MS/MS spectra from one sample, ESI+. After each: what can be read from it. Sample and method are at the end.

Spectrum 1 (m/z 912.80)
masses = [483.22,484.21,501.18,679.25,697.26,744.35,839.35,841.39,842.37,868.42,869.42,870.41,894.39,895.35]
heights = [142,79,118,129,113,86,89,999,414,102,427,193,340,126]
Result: Best ion formula, uncertain: C58H106NO6+. Retention time: 1066 s.

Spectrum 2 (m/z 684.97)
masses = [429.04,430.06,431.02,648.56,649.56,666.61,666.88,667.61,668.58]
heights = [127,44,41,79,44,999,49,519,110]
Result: Likely inorganic or metal-containing ion. Estimated probability 0.80. Retention time: 1074 s.

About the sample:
Source: Fungi
MS platform: amaZon X
Preparation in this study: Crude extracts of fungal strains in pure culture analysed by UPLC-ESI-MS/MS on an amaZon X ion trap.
Setting: root endosphere isolate
Material: crude extract of pure fungal culture
Method: UPLC-ESI-MS/MS, amaZon X
Project: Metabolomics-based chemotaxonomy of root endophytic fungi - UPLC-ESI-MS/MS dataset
